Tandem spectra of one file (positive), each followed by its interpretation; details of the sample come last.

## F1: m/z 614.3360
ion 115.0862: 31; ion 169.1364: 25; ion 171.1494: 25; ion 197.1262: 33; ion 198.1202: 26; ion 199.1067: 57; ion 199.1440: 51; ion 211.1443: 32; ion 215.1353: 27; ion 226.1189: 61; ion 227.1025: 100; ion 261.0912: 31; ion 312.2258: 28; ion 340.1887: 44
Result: By mass alone: 115.0862 C5H11N2O+. No confident formula. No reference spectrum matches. RT 3.8 min.

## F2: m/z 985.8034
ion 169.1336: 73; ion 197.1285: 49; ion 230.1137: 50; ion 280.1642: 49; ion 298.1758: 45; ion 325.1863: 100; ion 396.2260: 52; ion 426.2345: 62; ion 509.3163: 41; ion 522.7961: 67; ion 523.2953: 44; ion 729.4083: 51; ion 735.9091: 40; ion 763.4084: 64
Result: By mass alone: 169.1336 C9H17N2O+. No confident formula. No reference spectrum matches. RT 4.5 min.

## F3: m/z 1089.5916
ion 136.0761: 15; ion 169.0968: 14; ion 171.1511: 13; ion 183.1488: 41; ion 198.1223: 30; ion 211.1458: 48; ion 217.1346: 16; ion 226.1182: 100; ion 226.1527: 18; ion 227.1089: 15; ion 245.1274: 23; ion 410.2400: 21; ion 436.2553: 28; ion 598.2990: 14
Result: By mass alone: 169.0968 C8H13N2O2+. No confident formula. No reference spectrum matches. RT 5.0 min.

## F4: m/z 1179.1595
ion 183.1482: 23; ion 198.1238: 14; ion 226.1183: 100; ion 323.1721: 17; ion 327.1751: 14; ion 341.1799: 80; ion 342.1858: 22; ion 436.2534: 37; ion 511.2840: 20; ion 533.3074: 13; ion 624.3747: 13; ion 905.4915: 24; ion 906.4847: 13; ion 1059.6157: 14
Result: No confident formula. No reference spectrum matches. RT 5.1 min.

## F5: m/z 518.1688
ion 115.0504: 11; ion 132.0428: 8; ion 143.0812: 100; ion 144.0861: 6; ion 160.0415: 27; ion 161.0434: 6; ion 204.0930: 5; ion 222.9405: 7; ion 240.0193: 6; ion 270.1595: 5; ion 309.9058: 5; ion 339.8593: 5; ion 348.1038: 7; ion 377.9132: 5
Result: [M+H]+ of C23H27N5O7S; a weak lead is piperacillin, CCN1CCN(C(=O)NC(C(=O)NC2C(=O)N3C2SC(C)(C)C3C(=O)O)c2ccccc2)C(=O)C1=O or something close to it. Likely class: Carboxylic acids and derivatives. RT 4.2 min.
Possible structures for C23H27N5O7S [M+H]+ (probability): piperacillin, CCN1CCN(C(=O)NC(C(=O)NC2C(=O)N3C2SC(C)(C)C3C(=O)O)c2ccccc2)C(=O)C1=O (58%); something else (42%)
Peaks: 115.0504 C4H7N2O2+; 143.0812 C6H11N2O2+; 160.0415 C6H10NO2S+; 348.1038 C21H18NO2S+

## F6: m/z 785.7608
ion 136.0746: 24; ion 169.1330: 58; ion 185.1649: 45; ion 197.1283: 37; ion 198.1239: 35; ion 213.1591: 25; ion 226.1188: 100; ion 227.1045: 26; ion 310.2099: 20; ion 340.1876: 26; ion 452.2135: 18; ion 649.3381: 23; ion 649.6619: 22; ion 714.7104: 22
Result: By mass alone: 169.1330 C9H17N2O+. No confident formula. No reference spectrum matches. RT 3.7 min.

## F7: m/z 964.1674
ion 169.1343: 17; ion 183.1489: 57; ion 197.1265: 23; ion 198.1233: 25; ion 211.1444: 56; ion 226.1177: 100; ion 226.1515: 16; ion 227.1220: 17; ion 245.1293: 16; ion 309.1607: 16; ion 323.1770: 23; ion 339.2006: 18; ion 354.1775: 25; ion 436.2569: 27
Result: No confident formula. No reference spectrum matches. RT 5.1 min.

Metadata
Source: Homo sapiens
Mass spectrometer: maXis
Clinical group: healthy
Extract: methanol-water (4:1)
Material: breast milk
Method: positive ESI, C18 RP-UPLC, maXis Impact, 10 uL injection
Keywords: breast milk, GNPS, SEED CMI
